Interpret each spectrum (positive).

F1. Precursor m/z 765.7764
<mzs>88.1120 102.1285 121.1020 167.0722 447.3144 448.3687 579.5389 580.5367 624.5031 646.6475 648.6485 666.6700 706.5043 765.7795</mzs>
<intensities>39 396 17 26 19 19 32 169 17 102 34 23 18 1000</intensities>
By mass alone: 102.1285 C6H16N+, 88.1120 C5H14N+. No confident formula. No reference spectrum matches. RT 9.2 min.

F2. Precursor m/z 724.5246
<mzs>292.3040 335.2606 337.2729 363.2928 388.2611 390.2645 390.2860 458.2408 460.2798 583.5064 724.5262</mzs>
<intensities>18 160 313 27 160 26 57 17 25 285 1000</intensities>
Likely formula C41H74NO7P ([M+H]+, ion C41H75NO7P+). Likely class: Glycerophospholipids. A better scan would help confirm this. (p = 0.89). RT 6.5 min.
Annotated peaks: 335.2606: C21H35O3+; 337.2729: C21H37O3+; 388.2611: C20H39NO4P+; 460.2798: C23H43NO6P+; 583.5064: C39H67O3+; 724.5262: C41H75NO7P+ precursor

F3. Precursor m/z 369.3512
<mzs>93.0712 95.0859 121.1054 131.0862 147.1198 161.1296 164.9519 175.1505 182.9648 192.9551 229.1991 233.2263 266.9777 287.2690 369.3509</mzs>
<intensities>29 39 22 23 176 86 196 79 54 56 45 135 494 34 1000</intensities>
Ion formula C27H45+; adduct and structure open. A better scan would help confirm this. RT 8.9 min.

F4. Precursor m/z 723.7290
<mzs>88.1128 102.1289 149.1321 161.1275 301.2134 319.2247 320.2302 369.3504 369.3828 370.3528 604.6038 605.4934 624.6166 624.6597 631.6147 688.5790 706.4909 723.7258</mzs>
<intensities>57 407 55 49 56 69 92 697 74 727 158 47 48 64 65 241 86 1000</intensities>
By mass alone: 102.1289 C6H16N+, 88.1128 C5H14N+. No confident formula. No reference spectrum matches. RT 8.6 min.

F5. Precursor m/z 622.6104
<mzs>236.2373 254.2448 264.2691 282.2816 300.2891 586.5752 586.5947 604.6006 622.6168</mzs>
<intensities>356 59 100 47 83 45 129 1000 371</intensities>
Tentatively the lipid Cer 40:1;O2 (C40H79NO3, [M+H]+). (p = 0.55). RT 8.6 min.
Annotated peaks: 236.2373: C16H30N+; 264.2691: C18H34N+; 282.2816: C18H36NO+; 300.2891: C18H38NO2+; 586.5947: C40H76NO+ (2 H2O lost); 604.6006: C40H78NO2+ (H2O lost); 622.6168: C40H80NO3+ precursor

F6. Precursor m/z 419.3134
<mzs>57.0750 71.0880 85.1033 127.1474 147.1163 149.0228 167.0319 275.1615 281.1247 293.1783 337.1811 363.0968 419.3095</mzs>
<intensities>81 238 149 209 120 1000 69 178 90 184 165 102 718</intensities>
By mass alone: 127.1474 C9H19+. Ranked ion formulas (unconfirmed): C26H43O4+, score 0.21. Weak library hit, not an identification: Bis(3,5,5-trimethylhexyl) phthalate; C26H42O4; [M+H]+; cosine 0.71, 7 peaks. RT 4.7 min.

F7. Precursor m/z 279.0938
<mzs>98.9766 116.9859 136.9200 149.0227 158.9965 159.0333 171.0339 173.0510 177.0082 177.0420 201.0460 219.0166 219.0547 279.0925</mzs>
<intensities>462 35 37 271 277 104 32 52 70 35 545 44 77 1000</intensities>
Triphenylphosphine oxide, O=P(c1ccccc1)(c1ccccc1)c1ccccc1 or a close isomer (C18H15OP, [M+H]+). RT 17.9 min.

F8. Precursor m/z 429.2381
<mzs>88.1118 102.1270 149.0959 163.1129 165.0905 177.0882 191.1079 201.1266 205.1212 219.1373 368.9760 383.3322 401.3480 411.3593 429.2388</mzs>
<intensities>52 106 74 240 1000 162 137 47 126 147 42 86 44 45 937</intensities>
By mass alone: 163.1129 C11H15O+, 102.1270 C6H16N+, 88.1118 C5H14N+. Ranked ion formulas (unconfirmed): C24H33N2O5+, score 0.18. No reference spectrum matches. RT 12.0 min.

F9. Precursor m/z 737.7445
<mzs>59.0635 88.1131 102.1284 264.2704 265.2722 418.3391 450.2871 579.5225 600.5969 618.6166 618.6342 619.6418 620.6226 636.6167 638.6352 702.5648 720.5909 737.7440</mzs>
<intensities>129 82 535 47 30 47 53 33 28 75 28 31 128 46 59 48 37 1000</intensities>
By mass alone: 102.1284 C6H16N+, 88.1131 C5H14N+. Ranked ion formulas (unconfirmed): C47H97N2O3+, score 0.36. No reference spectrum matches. RT 8.7 min.

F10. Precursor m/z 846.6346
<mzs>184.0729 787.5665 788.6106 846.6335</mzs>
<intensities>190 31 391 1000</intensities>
Likely formula C50H88NO7P ([M+H]+, ion C50H89NO7P+). (p = 0.83). RT 7.4 min.
Annotated peaks: 184.0729: C5H15NO4P+; 787.5665: C47H80O7P+ (C3H9N lost); 788.6106: C48H85O6P+•; 846.6335: C50H89NO7P+ precursor

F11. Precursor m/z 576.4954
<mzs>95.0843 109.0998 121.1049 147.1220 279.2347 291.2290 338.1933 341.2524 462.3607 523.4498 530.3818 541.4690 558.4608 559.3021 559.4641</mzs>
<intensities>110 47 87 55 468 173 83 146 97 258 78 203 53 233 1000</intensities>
Ion formula C36H66NO4+; adduct and structure open. A better scan would help confirm this. RT 3.8 min.

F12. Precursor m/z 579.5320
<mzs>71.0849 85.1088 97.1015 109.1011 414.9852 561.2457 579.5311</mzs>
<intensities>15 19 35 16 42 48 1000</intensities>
Tentative composition C37H71O4+. RT 11.7 min.

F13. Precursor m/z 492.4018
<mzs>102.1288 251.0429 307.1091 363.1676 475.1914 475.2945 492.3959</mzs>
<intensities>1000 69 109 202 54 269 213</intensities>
By mass alone: 102.1288 C6H16N+. Ranked ion formulas (unconfirmed): C30H54NO4+, score 0.16. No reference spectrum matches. RT 8.7 min.

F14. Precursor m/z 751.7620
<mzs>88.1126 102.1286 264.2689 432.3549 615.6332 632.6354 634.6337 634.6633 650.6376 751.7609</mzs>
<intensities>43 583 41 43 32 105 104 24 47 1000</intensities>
By mass alone: 102.1286 C6H16N+, 88.1126 C5H14N+. Ranked ion formulas (unconfirmed): C48H99N2O3+, score 0.15. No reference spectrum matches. RT 8.9 min.

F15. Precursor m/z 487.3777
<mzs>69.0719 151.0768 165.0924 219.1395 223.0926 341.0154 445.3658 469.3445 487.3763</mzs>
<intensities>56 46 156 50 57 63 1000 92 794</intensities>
Tentative composition C31H51O4+. A better scan would help confirm this. (p = 0.77). RT 4.6 min.
Annotated peaks: 151.0768: C9H11O2+; 165.0924: C10H13O2+; 219.1395: C14H19O2+; 445.3658: C29H49O3+ (C2H2O lost); 487.3763: C31H51O4+ precursor

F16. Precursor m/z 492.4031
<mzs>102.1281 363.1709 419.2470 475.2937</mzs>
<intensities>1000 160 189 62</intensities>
By mass alone: 102.1281 C6H16N+. Ranked ion formulas (unconfirmed): C30H54NO4+, score 0.08. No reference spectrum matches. RT 8.9 min.

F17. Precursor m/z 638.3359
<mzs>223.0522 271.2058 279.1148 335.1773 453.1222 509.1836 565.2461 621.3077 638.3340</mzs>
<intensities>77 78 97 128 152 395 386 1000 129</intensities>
Tentative composition C33H54NO7P2+. (p = 0.59). RT 4.9 min.
Ranked candidates for C33H50O7P2 [M+NH4]+: 0.39 CC(C)(C)c1ccc(OP2OCC3(CO2)COP(=O)(Oc2ccc(C(C)(C)C)cc2C(C)(C)C)OC3)c(C(C)(C)C)c1; 0.61 not listed
Annotated peaks: 223.0522: C11H12O3P+; 271.2058: C19H27O+; 279.1148: C15H20O3P+; 453.1222: C21H27O7P2+; 509.1836: C25H35O7P2+; 565.2461: C29H43O7P2+ (C4H11N lost); 621.3077: C33H51O7P2+ (NH3 lost); 638.3340: C33H54NO7P2+ precursor

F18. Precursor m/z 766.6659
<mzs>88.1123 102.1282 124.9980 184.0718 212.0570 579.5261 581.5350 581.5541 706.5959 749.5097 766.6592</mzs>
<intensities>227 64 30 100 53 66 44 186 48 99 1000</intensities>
By mass alone: 102.1282 C6H16N+, 88.1123 C5H14N+. No confident formula. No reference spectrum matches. RT 8.9 min.

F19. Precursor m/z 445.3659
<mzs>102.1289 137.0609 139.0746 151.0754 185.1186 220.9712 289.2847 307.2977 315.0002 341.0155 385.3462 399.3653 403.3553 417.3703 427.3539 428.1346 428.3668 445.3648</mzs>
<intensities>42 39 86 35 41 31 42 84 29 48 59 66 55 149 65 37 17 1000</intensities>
Tentative composition C29H49O3+. A better scan would help confirm this. RT 12.1 min.

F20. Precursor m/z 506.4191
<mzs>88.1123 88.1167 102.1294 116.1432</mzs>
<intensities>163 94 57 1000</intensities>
By mass alone: 116.1432 C7H18N+, 88.1123 C5H14N+. Ranked ion formulas (unconfirmed): C31H56NO4+, score 0.39. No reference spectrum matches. RT 11.2 min.

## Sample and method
Sample origin: Homo sapiens
Sample metadata: time: visit 1; material: plasma; clinical group: metabolic syndrome
Dataset: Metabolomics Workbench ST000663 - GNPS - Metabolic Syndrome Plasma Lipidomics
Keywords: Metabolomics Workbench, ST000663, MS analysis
